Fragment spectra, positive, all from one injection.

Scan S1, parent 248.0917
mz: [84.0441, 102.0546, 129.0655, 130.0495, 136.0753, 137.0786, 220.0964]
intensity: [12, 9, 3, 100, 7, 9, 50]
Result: Likely N-Phenylacetylglutamic acid, O=C(O)CCC(NC(=O)Cc1ccccc1)C(=O)O (C13H15NO5, [M+H-H2O]+). Confidence 0.70. Retention 289 s.
Fragment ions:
  84.0441 C4H6NO+
  102.0546 C4H8NO2+
  130.0495 C5H8NO3+
  136.0753 C8H10NO+
  220.0964 C12H14NO3+ loss of CO
Ranked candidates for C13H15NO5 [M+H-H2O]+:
  70% N-Phenylacetylglutamic acid, O=C(O)CCC(NC(=O)Cc1ccccc1)C(=O)O
  30% other

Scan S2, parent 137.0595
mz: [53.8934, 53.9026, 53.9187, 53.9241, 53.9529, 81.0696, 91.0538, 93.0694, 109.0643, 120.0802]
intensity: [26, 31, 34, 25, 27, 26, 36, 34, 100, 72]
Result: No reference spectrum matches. Formula: undetermined. Mass differences fit CO to 109.0643, CO2 to 93.0694, CH2O2 to 91.0538. Retention 269 s.

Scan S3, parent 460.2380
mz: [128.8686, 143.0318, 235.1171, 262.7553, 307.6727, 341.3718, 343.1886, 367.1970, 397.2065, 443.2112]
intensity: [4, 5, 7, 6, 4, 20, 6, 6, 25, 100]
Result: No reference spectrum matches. Formula candidates: C18H38NO12+, score 0.48. Mass differences fit NH3 to 443.2112. Retention 320 s.

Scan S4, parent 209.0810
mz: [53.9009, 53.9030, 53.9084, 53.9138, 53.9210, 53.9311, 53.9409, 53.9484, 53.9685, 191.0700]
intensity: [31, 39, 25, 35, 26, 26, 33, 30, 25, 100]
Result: Ion formula probably C11H13O4+. Much of the strong signal is not assigned to this ion. Retention 270 s.

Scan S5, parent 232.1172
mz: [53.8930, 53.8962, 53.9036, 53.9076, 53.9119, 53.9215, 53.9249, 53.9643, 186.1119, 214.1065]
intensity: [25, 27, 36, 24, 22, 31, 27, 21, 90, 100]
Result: Ion formula probably C10H18NO5+. Much of the strong signal is not assigned to this ion. Retention 319 s.

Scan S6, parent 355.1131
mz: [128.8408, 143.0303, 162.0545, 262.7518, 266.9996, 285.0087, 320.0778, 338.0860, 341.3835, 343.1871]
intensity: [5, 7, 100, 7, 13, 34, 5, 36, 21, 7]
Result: Ion formula probably C15H19N2O8+. Class: Organooxygen compounds. Confidence 0.80. Retention 320 s.
Fragment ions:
  162.0545 C9H8NO2+
  338.0860 C15H16NO8+ loss of NH3

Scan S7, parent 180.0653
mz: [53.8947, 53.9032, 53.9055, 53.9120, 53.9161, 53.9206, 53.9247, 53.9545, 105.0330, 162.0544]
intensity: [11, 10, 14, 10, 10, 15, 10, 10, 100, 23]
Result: Tentatively Hippuric acid, O=C(O)CNC(=O)c1ccccc1 or a related isomer (C9H9NO3, [M+H]+). Class: Benzene and substituted derivatives. Confidence 0.65. Retention 342 s.
Fragment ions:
  105.0330 C7H5O+ loss of C2H5NO2
  162.0544 C9H8NO2+ loss of H2O
Ranked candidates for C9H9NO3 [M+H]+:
  30% Hippuric acid, O=C(O)CNC(=O)c1ccccc1
  70% other

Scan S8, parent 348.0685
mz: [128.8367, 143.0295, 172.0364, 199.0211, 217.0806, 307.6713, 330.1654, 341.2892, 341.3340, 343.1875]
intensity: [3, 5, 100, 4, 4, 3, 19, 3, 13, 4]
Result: Ion formula probably C14H15NNaO8+. Another ion of the same compound would help confirm this. Confidence 0.90. Retention 232 s.
Fragment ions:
  172.0364 C8H7NNaO2+
  199.0211 C6H8NaO6+

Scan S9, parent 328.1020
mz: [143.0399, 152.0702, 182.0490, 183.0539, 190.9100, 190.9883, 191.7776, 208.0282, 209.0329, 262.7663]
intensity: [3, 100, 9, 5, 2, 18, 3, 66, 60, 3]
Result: Composition C14H18NO8+; not identified further. A better scan would help confirm this. Retention 293 s.

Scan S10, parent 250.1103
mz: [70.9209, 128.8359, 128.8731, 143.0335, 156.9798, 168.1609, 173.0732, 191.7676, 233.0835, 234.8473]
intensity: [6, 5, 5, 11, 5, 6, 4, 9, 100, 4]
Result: Ion formula probably C10H20NO4S+. Confidence 0.58. Retention 238 s.
Fragment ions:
  233.0835 C10H17O4S+ loss of NH3

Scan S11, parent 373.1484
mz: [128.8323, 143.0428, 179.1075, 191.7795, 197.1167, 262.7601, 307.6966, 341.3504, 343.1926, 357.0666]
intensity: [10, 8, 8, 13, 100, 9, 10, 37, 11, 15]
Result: Ion formula probably C17H25O9+. Confidence 0.73. Retention 315 s.
Fragment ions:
  197.1167 C11H17O3+
Ranked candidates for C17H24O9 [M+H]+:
  14% Glycosylatelactone A, CCc1c(OC2OC(C(=O)O)C(O)C(O)C2O)cc(C(C)CC)oc1=O
  86% other

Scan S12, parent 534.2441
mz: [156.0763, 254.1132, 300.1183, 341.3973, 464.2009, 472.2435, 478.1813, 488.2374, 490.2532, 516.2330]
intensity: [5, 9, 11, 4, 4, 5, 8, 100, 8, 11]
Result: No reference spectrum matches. Formula candidates: C26H36N3O9+, score 0.80. The first would be C26H35N3O9 as [M+H]+. Under C26H36N3O9+: assigned ions: 516.2330 C26H34N3O8+, 490.2532 C25H36N3O7+, 488.2374 C25H34N3O7+, 478.1813 C22H28N3O9+, 472.2435 C25H34N3O6+, 464.2009 C22H30N3O8+, 300.1183 C12H18N3O6+, 254.1132 C11H16N3O4+, 156.0763 C6H10N3O2+. Mass differences fit H2O to 516.2330, CH2O2 to 488.2374. Retention 342 s.

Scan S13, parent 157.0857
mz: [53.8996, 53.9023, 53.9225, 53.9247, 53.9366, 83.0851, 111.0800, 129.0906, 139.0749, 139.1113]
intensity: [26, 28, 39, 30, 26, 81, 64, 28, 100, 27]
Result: Composition C8H13O3+; not identified further. Much of the strong signal is not assigned to this ion. Retention 343 s.

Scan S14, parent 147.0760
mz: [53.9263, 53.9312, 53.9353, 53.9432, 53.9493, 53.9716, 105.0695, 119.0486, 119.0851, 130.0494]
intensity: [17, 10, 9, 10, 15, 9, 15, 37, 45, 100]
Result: Ion formula probably C5H11N2O3+. Much of the strong signal is not assigned to this ion. Retention 301 s.

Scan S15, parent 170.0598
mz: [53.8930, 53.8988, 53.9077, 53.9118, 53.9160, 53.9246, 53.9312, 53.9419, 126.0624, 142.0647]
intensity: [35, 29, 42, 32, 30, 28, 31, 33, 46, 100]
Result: Ion formula probably C11H8NO+. Much of the strong signal is not assigned to this ion. Retention 227 s.

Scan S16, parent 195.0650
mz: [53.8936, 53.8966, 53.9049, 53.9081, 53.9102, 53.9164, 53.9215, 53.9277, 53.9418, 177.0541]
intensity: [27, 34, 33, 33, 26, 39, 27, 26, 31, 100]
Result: Composition C10H11O4+; not identified further. Much of the strong signal is not assigned to this ion. Retention 297 s.

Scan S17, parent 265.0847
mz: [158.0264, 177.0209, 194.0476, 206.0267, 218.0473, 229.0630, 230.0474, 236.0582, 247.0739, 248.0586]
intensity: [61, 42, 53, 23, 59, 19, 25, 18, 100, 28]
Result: Ion formula probably C9H17N2O5S+. Confidence 0.60. Retention 263 s.
Fragment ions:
  158.0264 C6H8NO2S+
  177.0209 C6H9O4S+ loss of C3H8N2O
  194.0476 C6H12NO4S+ loss of C3H5NO
  218.0473 C8H12NO4S+ loss of CH5NO
  229.0630 C9H13N2O3S+ loss of 2 H2O
  230.0474 C9H12NO4S+ loss of H2O + NH3
  236.0582 C8H14NO5S+ loss of CH3N
  247.0739 C9H15N2O4S+ loss of H2O
  248.0586 C9H14NO5S+ loss of NH3

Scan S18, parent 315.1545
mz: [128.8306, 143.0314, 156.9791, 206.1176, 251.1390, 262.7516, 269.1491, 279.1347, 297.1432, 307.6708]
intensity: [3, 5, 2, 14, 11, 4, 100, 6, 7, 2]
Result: Composition C14H23N2O6+; not identified further. A better scan would help confirm this. Confidence 0.90. Retention 214 s.
Fragment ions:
  206.1176 C12H16NO2+
  251.1390 C13H19N2O3+ loss of CH2O2 + H2O
  269.1491 C13H21N2O4+ loss of CH2O2
  297.1432 C14H21N2O5+ loss of H2O

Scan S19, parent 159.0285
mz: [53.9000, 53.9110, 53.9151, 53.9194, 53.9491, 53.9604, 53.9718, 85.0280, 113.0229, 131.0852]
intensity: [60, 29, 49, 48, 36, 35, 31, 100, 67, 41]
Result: Composition C6H7O5+; not identified further. Much of the strong signal is not assigned to this ion. Retention 334 s.

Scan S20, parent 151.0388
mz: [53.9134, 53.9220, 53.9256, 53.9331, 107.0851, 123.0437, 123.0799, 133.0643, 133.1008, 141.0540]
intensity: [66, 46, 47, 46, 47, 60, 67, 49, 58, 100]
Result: Ion formula probably C8H7O3+. Much of the strong signal is not assigned to this ion. Retention 250 s.

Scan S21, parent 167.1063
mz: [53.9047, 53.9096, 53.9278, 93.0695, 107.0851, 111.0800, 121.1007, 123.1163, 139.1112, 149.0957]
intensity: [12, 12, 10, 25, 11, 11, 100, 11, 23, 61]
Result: Likely formula C10H14O2 ([M+H]+, ion C10H15O2+). Confidence 0.90. Retention 336 s.
Fragment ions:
  93.0695 C7H9+ loss of C3H6O2
  107.0851 C8H11+ loss of C2H4O2
  111.0800 C7H11O+ loss of C3H4O
  121.1007 C9H13+ loss of CH2O2
  123.1163 C9H15+ loss of CO2
  139.1112 C9H15O+ loss of CO
  149.0957 C10H13O+ loss of H2O
Ranked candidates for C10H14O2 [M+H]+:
  24% Rotundifolone, CC(C)=C1CCC2(C)OC2C1=O
  11% C=C(C)C1CC(=O)C2(C)OC2C1
  9% Perillic acid, C=C(C)C1CC=C(C(=O)O)CC1
  56% other

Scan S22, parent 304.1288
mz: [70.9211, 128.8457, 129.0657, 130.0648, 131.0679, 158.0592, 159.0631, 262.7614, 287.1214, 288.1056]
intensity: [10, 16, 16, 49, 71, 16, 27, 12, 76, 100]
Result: Composition C15H18N3O4+; not identified further. A better scan would help confirm this. Much of the strong signal is not assigned to this ion. Retention 312 s.

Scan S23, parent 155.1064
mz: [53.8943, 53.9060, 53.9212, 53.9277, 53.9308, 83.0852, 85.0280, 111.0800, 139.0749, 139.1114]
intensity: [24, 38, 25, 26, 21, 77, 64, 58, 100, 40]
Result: Composition C9H15O2+; not identified further. Much of the strong signal is not assigned to this ion. Retention 341 s.

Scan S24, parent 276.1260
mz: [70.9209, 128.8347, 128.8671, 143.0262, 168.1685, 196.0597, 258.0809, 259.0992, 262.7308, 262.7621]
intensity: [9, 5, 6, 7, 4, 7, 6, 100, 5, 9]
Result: Ion formula probably C12H22NO4S+. A better scan would help confirm this. Confidence 0.79. Retention 299 s.
Fragment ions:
  259.0992 C12H19O4S+ loss of NH3

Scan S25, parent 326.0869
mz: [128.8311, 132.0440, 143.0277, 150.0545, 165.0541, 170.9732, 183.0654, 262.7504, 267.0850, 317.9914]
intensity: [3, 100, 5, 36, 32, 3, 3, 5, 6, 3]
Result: Likely formula C14H15NO8 ([M+H]+, ion C14H16NO8+). Confidence 0.74. Retention 229 s.
Fragment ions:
  132.0440 C8H6NO+
  150.0545 C8H8NO2+
  165.0541 C9H9O3+
  267.0850 C13H15O6+ loss of CHNO2
Ranked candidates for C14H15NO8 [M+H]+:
  7% Dihyroxy-1H-indole glucuronide I, O=C(O)C1OC(Oc2cc3[nH]ccc3cc2O)C(O)C(O)C1O
  3% O=C1Nc2ccccc2C1OC1OC(C(=O)O)C(O)C(O)C1O (in silico)
  90% other

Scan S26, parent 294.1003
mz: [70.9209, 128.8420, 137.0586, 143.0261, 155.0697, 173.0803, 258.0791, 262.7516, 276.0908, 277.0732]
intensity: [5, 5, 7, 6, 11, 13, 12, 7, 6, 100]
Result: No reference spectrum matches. Formula candidates: C11H20NO6S+, score 0.50; C14H17ClN3O2+, score 0.49. The first would be C11H19NO6S as [M+H]+. Under C11H20NO6S+: main product ions: 277.0732 C11H17O6S+, 258.0791 C11H16NO4S+, 173.0803 C8H13O4+, 155.0697 C8H11O3+, 137.0586 C8H9O2+. Mass differences fit NH3 to 277.0732, 2 H2O to 258.0791. Retention 210 s.

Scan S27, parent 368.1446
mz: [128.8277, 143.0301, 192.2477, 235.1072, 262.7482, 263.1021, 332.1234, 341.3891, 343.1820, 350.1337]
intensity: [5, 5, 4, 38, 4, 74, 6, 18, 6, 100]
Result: Likely formula C16H21N3O7 ([M+H]+, ion C16H22N3O7+). Confidence 0.73. Retention 208 s.
Fragment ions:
  235.1072 C12H15N2O3+
  263.1021 C13H15N2O4+
  332.1234 C16H18N3O5+ loss of 2 H2O
  350.1337 C16H20N3O6+ loss of H2O

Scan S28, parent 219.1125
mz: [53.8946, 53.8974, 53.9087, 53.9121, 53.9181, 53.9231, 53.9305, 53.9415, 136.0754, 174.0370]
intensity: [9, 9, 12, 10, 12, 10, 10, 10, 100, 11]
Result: Ion formula probably C12H15N2O2+. Confidence 0.80. Retention 293 s.
Fragment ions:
  136.0754 C8H10NO+ loss of C4H5NO

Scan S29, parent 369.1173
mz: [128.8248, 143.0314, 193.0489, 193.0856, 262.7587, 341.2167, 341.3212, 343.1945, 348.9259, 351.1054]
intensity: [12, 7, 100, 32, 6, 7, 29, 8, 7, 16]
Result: Ion formula probably C17H21O9+. Confidence 0.81. Retention 311 s.
Fragment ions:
  193.0489 C10H9O4+
  193.0856 C11H13O3+
  351.1054 C17H19O8+ loss of H2O

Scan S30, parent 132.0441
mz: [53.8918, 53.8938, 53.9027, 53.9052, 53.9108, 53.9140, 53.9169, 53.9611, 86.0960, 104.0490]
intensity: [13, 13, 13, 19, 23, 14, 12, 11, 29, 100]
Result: Likely formula C8H5NO ([M+H]+, ion C8H6NO+). Much of the strong signal is not assigned to this ion. Retention 221 s.

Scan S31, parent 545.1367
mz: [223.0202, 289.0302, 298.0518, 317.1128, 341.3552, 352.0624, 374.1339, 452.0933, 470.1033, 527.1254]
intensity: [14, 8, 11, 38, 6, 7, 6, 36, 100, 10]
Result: Likely formula C21H28N4O9S2 ([M+H]+, ion C21H29N4O9S2+). Class: Carboxylic acids and derivatives. Confidence 0.87. Retention 273 s.
Fragment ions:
  452.0933 C19H22N3O6S2+ loss of C2H7NO3
  470.1033 C19H24N3O7S2+ loss of C2H5NO2
  527.1254 C21H27N4O8S2+ loss of H2O
Ranked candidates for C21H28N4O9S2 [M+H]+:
  17% NC(CSSCC(NC(=O)CCC(NC(=O)Cc1ccccc1)C(=O)O)C(=O)NCC(=O)O)C(=O)O (in silico)
  83% other

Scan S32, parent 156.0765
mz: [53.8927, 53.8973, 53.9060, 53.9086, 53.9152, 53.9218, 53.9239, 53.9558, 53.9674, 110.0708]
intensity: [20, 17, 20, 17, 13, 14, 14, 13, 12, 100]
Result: Likely formula C6H9N3O2 ([M+H]+, ion C6H10N3O2+). Much of the strong signal is not assigned to this ion. Retention 202 s.

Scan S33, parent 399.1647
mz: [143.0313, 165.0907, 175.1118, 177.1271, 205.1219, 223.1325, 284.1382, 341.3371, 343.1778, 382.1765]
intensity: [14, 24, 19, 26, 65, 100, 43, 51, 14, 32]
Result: Likely formula C19H26O9 ([M+H]+, ion C19H27O9+). Confidence 0.74. Retention 330 s.
Fragment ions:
  165.0907 C10H13O2+
  175.1118 C12H15O+
  177.1271 C12H17O+
  205.1219 C13H17O2+
  223.1325 C13H19O3+

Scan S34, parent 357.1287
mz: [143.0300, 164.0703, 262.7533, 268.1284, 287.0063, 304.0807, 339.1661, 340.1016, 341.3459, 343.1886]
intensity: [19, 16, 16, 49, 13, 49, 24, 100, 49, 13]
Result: Ion formula probably C15H21N2O8+. Confidence 0.74. Retention 262 s.
Fragment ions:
  164.0703 C9H10NO2+
  304.0807 C15H14NO6+ loss of 2 H2O + NH3
  340.1016 C15H18NO8+ loss of NH3

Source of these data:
Source: Homo sapiens
MS platform: LTQ Orbitrap
Sample metadata: material: urine; treatment: bilberry (Vaccinium myrtillus) supplement; time: 360 min; method: positive ionization, DDA, LTQ Orbitrap
Project: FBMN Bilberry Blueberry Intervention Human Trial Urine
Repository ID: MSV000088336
